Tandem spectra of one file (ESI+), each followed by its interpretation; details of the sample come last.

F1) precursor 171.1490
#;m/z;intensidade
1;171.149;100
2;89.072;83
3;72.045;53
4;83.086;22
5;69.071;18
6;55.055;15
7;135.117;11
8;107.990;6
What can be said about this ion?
Likely formula C9H18N2O ([M+H]+, ion C9H19N2O+). It comes off at 54.9 min.
Assigned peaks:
  m/z 171.149 C9H19N2O+ (precursor)
  m/z 89.072 C3H9N2O+
  m/z 83.086 C6H11+
  m/z 72.045 C3H6NO+
  m/z 69.071 C5H9+
  m/z 55.055 C4H7+
Ranked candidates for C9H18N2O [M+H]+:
  3-Cyclohexyl-1,1-dimethylurea, CN(C)C(=O)NC1CCCCC1 (27%)
  other (73%)

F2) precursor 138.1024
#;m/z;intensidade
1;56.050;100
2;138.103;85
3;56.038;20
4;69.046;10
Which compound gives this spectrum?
Likely formula C7H11N3 ([M+H]+, ion C7H12N3+). A better scan would help confirm this. It comes off at 54.9 min.
Assigned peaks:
  m/z 138.103 C7H12N3+ (precursor)
  m/z 69.046 C3H5N2+
  m/z 56.050 C3H6N+

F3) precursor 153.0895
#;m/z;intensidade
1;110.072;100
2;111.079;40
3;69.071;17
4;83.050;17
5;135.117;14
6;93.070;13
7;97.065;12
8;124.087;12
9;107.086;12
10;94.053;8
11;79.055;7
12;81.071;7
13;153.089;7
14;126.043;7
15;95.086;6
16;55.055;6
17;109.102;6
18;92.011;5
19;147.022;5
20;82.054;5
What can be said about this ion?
Precursor loses C2H2O to 111.079, CH2O2 to 107.086. Low-mass fragments fit 124.087 C6H10N3+, 110.072 C5H8N3+, 109.102 C8H13+, 107.086 C8H11+, 97.065 C6H9O+, 83.050 C5H7O+. No confident formula. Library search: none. It comes off at 55.0 min.

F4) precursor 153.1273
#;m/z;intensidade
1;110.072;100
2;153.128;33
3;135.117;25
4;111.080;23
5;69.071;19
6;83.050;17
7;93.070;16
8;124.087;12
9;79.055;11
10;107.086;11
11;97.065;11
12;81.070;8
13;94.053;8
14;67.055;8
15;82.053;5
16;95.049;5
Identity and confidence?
Ion formula C10H17O+; adduct and structure open. It comes off at 55.0 min.

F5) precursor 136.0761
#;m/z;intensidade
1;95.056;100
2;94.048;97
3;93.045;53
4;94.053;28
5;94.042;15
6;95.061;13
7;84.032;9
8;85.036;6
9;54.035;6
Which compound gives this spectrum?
Low-mass fragments fit 95.061 C5H7N2+, 93.045 C5H5N2+. No confident formula. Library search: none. It comes off at 55.0 min.

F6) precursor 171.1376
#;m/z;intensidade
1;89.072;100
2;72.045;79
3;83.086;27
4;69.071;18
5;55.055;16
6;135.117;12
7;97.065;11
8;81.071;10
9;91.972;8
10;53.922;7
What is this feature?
Likely formula C10H18O2 ([M+H]+, ion C10H19O2+). It comes off at 55.0 min.

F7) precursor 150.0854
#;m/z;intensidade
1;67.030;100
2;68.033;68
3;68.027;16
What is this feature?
Ion formula probably C7H9N4+. The selected precursor is its M+1 isotope peak. It comes off at 55.0 min.

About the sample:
Instrument: Q Exactive
This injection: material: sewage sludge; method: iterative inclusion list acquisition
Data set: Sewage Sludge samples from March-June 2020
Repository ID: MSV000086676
